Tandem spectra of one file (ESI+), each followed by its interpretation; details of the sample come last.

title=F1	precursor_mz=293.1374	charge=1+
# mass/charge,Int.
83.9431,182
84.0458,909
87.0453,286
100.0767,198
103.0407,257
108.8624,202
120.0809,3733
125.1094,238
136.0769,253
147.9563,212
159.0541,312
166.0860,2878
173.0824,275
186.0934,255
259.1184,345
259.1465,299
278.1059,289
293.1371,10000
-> C15H18N4NaO+; most likely C15H18N4O as [M+Na]+. No structure assigned. Another ion of the same compound would help confirm this. tR 91 s.
Peak assignments: 100.0767 = C5H10NO+ | 120.0809 = C8H10N+ | 136.0769 = C8H10NO+ | 159.0541 = C7H8N2NaO+ | 166.0860 = C7H10N4O+• | 293.1371 = precursor

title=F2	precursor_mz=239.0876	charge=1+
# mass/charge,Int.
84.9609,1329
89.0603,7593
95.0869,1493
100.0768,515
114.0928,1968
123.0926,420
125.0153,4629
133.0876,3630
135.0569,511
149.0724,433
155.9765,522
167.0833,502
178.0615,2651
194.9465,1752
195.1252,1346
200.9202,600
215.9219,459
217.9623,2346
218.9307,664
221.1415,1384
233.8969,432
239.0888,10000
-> Ion formula C10H16NaO5+; adduct and structure open. Another ion of the same compound would help confirm this. tR 93 s.

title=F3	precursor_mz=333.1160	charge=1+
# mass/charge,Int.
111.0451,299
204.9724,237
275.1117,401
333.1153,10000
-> Ion formula probably C12H22NaO9+. tR 93 s.
Peak assignments: 111.0451 = C6H7O2+ | 275.1117 = C10H20NaO7+ | 333.1153 = precursor

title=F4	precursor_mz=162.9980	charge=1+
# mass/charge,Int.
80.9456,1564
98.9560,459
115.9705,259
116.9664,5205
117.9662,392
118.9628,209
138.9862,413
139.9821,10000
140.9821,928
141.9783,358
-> Reads as inorganic or metal-containing ion. tR 99 s.

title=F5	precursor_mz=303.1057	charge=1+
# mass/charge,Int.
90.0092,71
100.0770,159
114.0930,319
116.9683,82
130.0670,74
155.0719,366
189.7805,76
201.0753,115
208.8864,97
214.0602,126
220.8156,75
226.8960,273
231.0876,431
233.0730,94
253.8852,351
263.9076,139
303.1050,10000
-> Ion formula probably C11H20NaO8+. A better scan would help confirm this. tR 97 s.

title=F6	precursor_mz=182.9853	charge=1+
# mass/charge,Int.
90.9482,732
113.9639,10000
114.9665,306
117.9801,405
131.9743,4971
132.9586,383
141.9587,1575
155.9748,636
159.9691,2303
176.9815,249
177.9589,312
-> Reads as inorganic or metal-containing ion. tR 95 s.

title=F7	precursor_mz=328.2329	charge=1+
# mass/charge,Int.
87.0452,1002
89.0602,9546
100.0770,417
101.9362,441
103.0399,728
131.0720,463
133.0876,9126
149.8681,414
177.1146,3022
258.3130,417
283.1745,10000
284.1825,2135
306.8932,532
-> Ion formula probably C14H34NO7+. tR 95 s.
Peak assignments: 87.0452 = C4H7O2+ | 89.0602 = C4H9O2+ | 103.0399 = C4H7O3+ | 177.1146 = C11H15NO+• | 283.1745 = C12H27O7+

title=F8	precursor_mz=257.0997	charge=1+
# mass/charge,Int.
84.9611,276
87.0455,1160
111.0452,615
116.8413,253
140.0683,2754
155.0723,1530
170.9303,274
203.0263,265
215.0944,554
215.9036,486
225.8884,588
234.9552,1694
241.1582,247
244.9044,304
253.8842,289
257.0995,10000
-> Ion formula C10H18NaO6+; adduct and structure open. Another ion of the same compound would help confirm this. tR 92 s.

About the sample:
Organism or sample type: Homo sapiens
Acquired on: Q Exactive
Preparation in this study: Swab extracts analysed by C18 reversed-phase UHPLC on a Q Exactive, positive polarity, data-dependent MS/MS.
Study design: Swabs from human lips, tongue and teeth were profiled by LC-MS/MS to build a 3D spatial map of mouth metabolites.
Method: C18 RP-UHPLC, Q Exactive, positive mode
Material: mouth swab
Data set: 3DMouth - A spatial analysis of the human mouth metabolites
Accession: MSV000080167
